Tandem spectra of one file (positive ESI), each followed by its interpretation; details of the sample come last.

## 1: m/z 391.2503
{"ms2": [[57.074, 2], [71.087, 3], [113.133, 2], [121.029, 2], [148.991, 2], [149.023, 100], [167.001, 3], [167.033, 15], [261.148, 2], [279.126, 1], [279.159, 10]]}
Tentative composition C20H39O5S+. The call may need more than this one scan. Retention time: 2.3 min.

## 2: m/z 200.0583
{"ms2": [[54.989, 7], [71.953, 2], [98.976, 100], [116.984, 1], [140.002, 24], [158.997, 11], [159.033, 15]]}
Probably not a sample metabolite as such: calcium adduct ion, CaC7H14NO3+. Retention time: 2.4 min.

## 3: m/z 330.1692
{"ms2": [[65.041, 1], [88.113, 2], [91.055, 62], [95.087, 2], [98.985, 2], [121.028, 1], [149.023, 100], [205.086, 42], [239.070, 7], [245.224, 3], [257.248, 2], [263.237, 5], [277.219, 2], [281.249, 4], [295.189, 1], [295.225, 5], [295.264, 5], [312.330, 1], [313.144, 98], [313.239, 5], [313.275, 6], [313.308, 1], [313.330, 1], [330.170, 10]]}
Tentative composition C19H24NO4+. Another ion of the same compound would help confirm this. Retention time: 2.5 min.
Peak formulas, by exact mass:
330.170: C19H24NO4+ (precursor)
313.144: C19H21O4+ (NH3 lost)
205.086: C12H13O3+
149.023: C8H5O3+

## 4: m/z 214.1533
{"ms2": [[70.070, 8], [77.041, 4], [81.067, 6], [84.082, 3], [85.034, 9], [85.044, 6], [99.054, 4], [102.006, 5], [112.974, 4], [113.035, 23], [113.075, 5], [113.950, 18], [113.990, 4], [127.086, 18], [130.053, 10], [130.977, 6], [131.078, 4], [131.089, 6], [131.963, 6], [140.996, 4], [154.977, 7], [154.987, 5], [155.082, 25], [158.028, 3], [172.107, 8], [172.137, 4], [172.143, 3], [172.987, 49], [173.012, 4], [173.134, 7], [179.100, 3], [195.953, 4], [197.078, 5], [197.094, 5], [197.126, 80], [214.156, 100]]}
Tentative composition C10H20N3O2+. The call may need more than this one scan. Retention time: 2.8 min.

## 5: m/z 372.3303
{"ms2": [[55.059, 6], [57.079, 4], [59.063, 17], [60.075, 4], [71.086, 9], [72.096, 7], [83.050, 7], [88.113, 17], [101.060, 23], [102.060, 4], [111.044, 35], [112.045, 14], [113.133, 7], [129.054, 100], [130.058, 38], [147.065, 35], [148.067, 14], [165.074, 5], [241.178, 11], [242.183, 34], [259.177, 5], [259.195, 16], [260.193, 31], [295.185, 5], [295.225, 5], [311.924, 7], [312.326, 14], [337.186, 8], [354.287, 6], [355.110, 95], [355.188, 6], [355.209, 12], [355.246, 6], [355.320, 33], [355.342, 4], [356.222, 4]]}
Small ions: 113.133 C8H17+, 111.044 C6H7O2+, 88.113 C5H14N+, 71.086 C5H11+. Retention time: 4.0 min.

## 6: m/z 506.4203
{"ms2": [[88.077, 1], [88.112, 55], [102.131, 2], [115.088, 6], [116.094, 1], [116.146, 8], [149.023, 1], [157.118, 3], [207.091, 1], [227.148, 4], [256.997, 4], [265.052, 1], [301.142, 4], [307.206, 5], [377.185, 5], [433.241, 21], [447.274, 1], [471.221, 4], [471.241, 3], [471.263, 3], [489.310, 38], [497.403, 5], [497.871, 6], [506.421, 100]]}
Small ions: 115.088 C5H11N2O+, 88.112 C5H14N+. Retention time: 4.3 min.

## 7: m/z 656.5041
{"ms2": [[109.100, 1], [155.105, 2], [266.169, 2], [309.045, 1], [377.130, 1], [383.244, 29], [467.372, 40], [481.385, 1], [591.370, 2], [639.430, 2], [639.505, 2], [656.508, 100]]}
Tentative composition C37H70NO8+. Retention time: 4.7 min.
Peak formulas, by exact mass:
656.508: C37H70NO8+ (precursor)
467.372: C28H51O5+
383.244: C21H35O6+

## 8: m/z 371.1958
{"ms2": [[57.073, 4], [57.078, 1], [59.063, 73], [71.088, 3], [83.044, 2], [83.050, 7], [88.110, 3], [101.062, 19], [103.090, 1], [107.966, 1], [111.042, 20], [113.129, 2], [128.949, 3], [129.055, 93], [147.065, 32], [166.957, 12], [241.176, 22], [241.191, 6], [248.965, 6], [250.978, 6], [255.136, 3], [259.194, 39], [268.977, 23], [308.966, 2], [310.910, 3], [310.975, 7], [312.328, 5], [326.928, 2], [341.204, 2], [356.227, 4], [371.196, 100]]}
Small ions: 129.055 C6H9O3+, 83.050 C5H7O+. Retention time: 4.7 min.

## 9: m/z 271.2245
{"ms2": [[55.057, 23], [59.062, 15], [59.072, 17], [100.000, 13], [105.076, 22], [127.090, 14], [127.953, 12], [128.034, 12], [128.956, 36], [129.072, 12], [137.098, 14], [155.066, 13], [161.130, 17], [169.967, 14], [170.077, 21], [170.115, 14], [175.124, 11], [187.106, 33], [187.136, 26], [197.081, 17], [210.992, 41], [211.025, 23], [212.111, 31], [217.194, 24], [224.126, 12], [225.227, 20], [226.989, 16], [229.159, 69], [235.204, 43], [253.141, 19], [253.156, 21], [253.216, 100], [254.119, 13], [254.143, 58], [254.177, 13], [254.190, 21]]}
Neutral losses: 2 H2O to 235.204, 3 H2O to 217.194. Retention time: 5.0 min.

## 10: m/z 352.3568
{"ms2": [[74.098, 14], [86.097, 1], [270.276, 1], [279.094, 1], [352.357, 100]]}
Tentative composition C23H46NO+. This scan alone may not settle the call. Retention time: 5.1 min.

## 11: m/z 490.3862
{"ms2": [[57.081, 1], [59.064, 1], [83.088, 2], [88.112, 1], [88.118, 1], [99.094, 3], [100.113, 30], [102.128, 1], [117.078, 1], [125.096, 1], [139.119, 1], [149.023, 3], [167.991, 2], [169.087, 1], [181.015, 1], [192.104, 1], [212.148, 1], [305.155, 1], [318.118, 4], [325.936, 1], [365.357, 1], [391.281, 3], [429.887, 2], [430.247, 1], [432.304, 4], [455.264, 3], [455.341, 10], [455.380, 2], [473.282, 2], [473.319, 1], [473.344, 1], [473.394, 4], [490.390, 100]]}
Small ions: 100.113 C6H14N+. Candidate ion formulas, none certain: C30H52NO4+ (score 0.13, explains 33%). Retention time: 5.4 min.

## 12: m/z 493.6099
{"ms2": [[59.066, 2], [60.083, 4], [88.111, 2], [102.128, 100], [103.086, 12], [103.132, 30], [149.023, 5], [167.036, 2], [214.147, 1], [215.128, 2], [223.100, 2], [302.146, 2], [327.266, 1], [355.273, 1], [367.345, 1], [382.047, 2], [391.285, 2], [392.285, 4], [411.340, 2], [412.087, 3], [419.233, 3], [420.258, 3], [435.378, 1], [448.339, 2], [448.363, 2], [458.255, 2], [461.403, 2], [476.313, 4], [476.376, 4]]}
Small ions: 103.086 C4H11N2O+, 102.128 C6H16N+. Retention time: 5.5 min.

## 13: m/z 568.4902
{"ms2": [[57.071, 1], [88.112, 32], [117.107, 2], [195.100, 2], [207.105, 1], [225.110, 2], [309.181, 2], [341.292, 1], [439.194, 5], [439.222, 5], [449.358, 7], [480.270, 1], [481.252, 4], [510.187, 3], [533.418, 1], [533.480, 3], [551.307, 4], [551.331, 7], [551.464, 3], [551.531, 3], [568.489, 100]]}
Small ions: 88.112 C5H14N+. Candidate ion formulas, none certain: C34H66NO5+ (score 0.23, explains 37%). Retention time: 5.6 min.

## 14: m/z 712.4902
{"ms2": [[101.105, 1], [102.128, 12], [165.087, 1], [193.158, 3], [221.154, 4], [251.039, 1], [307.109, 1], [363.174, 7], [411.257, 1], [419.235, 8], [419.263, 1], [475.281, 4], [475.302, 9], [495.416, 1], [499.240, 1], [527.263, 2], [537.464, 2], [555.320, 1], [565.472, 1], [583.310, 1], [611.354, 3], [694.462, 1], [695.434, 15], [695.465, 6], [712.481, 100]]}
Neutral losses: NH3 to 695.465. Small ions: 102.128 C6H16N+. Retention time: 6.0 min.

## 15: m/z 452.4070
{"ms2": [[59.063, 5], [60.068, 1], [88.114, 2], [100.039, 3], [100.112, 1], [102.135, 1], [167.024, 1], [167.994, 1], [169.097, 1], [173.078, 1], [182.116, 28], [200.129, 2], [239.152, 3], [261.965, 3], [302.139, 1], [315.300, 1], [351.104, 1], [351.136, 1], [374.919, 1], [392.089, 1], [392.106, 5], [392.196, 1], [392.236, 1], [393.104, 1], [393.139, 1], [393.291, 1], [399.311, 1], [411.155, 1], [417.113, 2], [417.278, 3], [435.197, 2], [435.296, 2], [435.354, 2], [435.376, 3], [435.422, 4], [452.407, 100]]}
Tentative composition C28H54NO3+. This scan alone may not settle the call. Retention time: 6.1 min.

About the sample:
Run details: method: positive mode QTOF; run type: standard; material: lipid standards
Title: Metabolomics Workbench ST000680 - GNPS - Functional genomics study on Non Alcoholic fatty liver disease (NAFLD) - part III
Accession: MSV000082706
